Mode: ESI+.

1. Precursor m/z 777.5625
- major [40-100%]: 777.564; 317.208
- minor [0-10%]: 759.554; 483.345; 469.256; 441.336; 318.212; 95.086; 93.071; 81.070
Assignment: Small ions: 95.086 C7H11+, 81.070 C6H9+. No confident formula. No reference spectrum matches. It comes off at 10.4 min.

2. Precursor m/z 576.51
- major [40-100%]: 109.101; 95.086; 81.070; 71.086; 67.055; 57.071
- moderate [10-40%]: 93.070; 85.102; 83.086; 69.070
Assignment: Small ions: 109.101 C8H13+, 95.086 C7H11+, 93.070 C7H9+, 85.102 C6H13+, 83.086 C6H11+, 81.070 C6H9+, 71.086 C5H11+, 69.070 C5H9+, 67.055 C5H7+, 57.071 C4H9+. No confident formula. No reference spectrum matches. It comes off at 10.6 min.

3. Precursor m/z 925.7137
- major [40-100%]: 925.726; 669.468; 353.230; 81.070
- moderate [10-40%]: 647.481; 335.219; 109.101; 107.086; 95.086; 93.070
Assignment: Small ions: 109.101 C8H13+, 107.086 C8H11+, 95.086 C7H11+, 93.070 C7H9+, 81.070 C6H9+. No confident formula. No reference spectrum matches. It comes off at 10.8 min.

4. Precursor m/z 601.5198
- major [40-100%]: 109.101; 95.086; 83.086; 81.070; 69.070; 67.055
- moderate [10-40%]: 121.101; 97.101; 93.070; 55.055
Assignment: Small ions: 109.101 C8H13+, 97.101 C7H13+, 95.086 C7H11+, 93.070 C7H9+, 83.086 C6H11+, 81.070 C6H9+, 69.070 C5H9+, 67.055 C5H7+, 55.055 C4H7+. No confident formula. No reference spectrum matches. It comes off at 10.6 min.

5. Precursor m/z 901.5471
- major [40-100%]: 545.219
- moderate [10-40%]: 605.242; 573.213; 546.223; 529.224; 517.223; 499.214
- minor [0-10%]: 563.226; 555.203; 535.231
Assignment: No confident formula. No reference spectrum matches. It comes off at 11.0 min.

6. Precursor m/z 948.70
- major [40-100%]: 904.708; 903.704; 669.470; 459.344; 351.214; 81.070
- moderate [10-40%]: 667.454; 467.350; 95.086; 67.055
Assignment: Small ions: 95.086 C7H11+, 81.070 C6H9+, 67.055 C5H7+. No confident formula. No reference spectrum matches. It comes off at 10.3 min.

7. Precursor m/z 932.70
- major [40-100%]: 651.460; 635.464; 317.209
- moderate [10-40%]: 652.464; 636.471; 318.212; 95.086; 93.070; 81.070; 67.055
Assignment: Ion formula probably C57H96NaO8+. It comes off at 10.8 min.

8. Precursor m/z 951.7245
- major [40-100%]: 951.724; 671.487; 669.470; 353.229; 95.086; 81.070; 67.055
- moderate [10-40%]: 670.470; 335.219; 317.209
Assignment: Small ions: 95.086 C7H11+, 81.070 C6H9+, 67.055 C5H7+. No confident formula. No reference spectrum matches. It comes off at 10.9 min.

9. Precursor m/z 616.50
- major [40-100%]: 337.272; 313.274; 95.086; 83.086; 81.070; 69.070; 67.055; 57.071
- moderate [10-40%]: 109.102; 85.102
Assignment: Small ions: 109.102 C8H13+, 95.086 C7H11+, 85.102 C6H13+, 83.086 C6H11+, 81.070 C6H9+, 69.070 C5H9+, 67.055 C5H7+, 57.071 C4H9+. No confident formula. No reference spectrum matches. It comes off at 10.8 min.

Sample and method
Species: Euphorbiaceae
Mass spectrometer: Q-Exactive Plus
Study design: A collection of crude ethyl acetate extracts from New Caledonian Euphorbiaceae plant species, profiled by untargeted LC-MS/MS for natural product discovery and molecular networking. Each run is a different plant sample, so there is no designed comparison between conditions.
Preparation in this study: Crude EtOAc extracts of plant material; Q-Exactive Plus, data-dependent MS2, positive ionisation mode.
Setting: New Caledonia
Extract: ethyl acetate
Material: plant crude extract
Method: Q-Exactive Plus, ddMS2, positive mode
Title: New Caledonian Euphorbiaceae part1
